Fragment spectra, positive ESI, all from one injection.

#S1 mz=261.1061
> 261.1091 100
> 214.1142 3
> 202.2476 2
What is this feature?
Ion formula probably C13H18NaO4+. This ion alone may not settle the call. Retention 0.9 min.

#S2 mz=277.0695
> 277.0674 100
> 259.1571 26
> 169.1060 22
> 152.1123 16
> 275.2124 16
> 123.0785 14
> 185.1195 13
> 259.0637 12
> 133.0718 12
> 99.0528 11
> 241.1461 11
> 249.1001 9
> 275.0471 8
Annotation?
The ion is C12H14NaO6+. This ion alone may not settle the call. Much of the strong signal is not assigned to this ion. Retention 2.8 min.

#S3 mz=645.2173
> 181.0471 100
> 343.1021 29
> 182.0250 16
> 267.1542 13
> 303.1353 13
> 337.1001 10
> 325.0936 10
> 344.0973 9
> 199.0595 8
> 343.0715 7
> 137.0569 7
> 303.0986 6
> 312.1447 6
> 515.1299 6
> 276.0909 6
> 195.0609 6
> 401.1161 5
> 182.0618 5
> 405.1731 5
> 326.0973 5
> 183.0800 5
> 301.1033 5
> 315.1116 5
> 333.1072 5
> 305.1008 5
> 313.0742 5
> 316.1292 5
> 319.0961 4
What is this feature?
Ion formula probably C32H37O14+. A better scan would help confirm this. Much of the strong signal is not assigned to this ion. Retention 2.9 min.

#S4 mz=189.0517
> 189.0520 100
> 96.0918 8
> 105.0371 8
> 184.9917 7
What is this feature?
Ion formula probably C9H10NaO3+. Retention 3.0 min.

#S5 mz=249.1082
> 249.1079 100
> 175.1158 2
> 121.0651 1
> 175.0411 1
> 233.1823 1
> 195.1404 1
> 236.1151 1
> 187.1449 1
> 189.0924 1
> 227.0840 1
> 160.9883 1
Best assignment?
Ion formula probably C12H18NaO4+. This ion alone may not settle the call. Retention 3.7 min.

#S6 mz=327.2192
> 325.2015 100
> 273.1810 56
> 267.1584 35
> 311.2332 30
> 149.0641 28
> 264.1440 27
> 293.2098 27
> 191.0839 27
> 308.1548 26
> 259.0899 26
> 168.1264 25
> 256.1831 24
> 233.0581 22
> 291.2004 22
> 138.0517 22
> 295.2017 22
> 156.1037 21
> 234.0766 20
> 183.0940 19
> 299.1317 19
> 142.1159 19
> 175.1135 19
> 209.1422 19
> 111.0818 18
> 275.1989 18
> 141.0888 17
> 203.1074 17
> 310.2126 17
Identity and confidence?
Ion formula probably C18H31O5+. A better scan would help confirm this. Much of the strong signal is not assigned to this ion. Retention 3.8 min.

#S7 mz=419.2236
> 401.2147 100 = C20H33O8+ (H2O lost)
> 227.1275 64 = C12H19O4+ (C8H16O5 lost)
> 245.1361 42 = C12H21O5+ (C8H14O4 lost)
> 213.1111 39 = C11H17O4+
> 231.1149 36
> 402.2175 35
> 227.0915 18 = C11H15O5+ (C9H20O4 lost)
> 383.1811 17
> 228.1382 12
> 189.1079 9
> 214.1222 9
> 232.1173 7
> 245.0914 7
> 401.0862 6
> 383.2161 6
> 175.0981 5 = C8H15O4+
> 233.1201 5
> 246.1389 5
> 153.0887 5
> 372.1330 5
> 149.0631 5
> 384.2411 4
> 217.0618 4
> 135.0813 4 = C9H11O+
> 303.1537 4
> 383.0312 4
> 383.1190 4
> 171.0984 4
Identity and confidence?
Ion formula probably C20H35O9+. Retention 4.1 min.

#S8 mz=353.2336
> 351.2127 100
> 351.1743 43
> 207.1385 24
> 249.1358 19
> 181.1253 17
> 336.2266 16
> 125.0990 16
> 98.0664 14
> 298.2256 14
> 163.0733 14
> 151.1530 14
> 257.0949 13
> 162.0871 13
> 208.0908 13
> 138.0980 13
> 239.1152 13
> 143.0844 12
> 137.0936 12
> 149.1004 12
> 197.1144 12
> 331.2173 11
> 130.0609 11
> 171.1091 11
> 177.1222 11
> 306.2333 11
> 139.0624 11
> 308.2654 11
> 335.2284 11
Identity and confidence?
Ion formula probably C20H33O5+. A better scan would help confirm this. Retention 4.7 min.

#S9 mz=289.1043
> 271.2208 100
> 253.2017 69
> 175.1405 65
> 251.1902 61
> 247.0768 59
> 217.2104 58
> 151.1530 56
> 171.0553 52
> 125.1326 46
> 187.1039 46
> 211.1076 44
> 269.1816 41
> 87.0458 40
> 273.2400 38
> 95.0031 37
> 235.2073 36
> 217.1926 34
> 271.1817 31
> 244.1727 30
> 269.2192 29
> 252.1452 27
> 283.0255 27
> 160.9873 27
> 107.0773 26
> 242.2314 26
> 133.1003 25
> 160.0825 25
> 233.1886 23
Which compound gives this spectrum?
Fragments with one fitting formula: 87.0458 C4H7O2+. Retention 4.9 min.

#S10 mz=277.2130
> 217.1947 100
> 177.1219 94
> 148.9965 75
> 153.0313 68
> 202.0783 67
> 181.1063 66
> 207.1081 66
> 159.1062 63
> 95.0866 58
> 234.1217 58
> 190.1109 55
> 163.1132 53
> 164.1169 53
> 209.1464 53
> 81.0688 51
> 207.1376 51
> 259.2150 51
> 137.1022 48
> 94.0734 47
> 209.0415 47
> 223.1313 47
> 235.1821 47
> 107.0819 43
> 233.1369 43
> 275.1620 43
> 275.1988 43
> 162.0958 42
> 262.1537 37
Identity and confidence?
Ion formula probably C18H29O2+. A better scan would help confirm this. Much of the strong signal is not assigned to this ion. Retention 5.1 min.

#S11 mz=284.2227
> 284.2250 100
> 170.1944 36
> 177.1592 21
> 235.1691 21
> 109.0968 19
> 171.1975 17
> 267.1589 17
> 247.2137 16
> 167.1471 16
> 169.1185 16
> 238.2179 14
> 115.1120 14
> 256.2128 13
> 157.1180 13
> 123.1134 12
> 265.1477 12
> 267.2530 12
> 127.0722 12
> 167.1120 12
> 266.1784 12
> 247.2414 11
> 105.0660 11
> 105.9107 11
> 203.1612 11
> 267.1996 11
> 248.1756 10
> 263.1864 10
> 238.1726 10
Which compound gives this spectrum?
Ion formula probably C16H30NO3+. A better scan would help confirm this. Retention 5.1 min.

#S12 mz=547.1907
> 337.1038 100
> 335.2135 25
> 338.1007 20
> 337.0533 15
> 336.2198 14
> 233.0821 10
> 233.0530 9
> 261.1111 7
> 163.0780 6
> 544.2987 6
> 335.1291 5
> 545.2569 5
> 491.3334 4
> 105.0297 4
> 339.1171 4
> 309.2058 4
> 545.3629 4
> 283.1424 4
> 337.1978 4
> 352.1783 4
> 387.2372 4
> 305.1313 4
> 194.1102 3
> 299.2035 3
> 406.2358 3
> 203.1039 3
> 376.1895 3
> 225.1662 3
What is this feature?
Candidate ion formulas, none certain: C26H31N2O11+, score 0.10. Retention 5.1 min.

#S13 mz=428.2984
> 428.3019 100 = C23H42NO6+ precursor
> 148.0609 70 = C5H10NO4+
> 130.0507 45 = C5H8NO3+
> 102.0540 39 = C4H8NO2+
> 410.2831 38
> 341.1262 30
> 364.1396 26
> 382.1736 13
> 293.2220 10
> 112.1168 10
> 359.1436 10
> 130.0858 9 = C6H12NO2+
> 113.0246 9 = C5H5O3+
> 190.9568 9
> 256.1891 8 = C14H26NO3+ (C9H16O3 lost)
> 269.1353 8
> 257.1270 8
> 339.1484 8
> 235.1472 8 = C18H19+ (C5H23NO6 lost)
> 311.2174 8
> 411.2788 8 = C23H39O6+ (NH3 lost)
> 172.9381 8
> 257.1613 8
> 426.2535 8
> 154.9307 8
> 190.1364 8
> 341.0767 8
> 382.2811 7
What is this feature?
Ion formula probably C23H42NO6+. Retention 5.2 min.

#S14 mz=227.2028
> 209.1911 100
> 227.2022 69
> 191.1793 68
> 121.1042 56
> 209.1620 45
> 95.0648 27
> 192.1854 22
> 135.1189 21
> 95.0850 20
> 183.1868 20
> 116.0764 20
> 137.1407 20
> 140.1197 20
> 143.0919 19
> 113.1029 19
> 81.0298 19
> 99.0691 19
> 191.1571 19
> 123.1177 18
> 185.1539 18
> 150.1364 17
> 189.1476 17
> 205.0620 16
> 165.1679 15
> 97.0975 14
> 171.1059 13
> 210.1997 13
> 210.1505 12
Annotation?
Fragments with one fitting formula: 123.1177 C9H15+. Retention 5.3 min.

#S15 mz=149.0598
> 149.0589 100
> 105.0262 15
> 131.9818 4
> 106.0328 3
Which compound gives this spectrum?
Ion formula probably C9H9O2+. May be an in-source fragment. Retention 5.4 min.

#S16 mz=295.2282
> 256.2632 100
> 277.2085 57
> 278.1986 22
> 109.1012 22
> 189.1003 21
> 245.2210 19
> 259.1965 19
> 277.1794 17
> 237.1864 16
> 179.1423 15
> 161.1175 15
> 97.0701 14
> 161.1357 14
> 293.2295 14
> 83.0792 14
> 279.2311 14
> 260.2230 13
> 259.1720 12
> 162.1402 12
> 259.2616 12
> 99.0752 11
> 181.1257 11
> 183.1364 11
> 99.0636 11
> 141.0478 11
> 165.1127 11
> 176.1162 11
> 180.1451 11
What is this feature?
The ion is C18H31O3+. A better scan would help confirm this. Much of the strong signal is not assigned to this ion. Retention 7.1 min.

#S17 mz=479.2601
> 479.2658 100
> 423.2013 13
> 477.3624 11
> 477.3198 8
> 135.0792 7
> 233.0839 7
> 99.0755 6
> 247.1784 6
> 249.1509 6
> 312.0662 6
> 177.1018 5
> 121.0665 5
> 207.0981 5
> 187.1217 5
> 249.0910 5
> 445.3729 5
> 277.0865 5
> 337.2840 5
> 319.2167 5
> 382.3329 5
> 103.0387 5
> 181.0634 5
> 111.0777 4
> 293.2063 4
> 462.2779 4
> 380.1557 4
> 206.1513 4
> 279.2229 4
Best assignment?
Precursor loses C4H8 to 423.2013. Fragments with one fitting formula: 103.0387 C4H7O3+. Retention 7.5 min.

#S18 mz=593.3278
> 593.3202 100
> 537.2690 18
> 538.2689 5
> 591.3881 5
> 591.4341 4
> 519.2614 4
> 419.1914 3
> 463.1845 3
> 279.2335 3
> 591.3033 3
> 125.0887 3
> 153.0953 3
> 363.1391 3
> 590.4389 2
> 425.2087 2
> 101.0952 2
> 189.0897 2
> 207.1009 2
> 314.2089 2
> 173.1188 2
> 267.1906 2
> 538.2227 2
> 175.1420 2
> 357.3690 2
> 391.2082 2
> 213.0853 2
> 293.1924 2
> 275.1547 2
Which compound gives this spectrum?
Precursor loses C4H8 to 537.2690. Retention 7.9 min.

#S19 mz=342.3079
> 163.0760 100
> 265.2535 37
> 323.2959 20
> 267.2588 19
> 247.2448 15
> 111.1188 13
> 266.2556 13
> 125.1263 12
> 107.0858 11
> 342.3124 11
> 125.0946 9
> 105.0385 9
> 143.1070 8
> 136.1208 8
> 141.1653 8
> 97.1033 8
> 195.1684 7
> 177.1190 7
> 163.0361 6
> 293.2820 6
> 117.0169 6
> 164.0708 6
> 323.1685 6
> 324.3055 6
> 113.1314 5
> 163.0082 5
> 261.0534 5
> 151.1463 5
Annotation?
Fragments with one fitting formula: 141.1653 C10H21+, 113.1314 C8H17+. Retention 8.0 min.

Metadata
Organism or sample type: Homo sapiens
Acquired on: maXis
This injection: material: skin swab; method: reverse phase C18, positive ESI, maXis II; extract: 80% methanol; clinical group: deceased; treatment: decomposition of donor body outdoors
Dataset: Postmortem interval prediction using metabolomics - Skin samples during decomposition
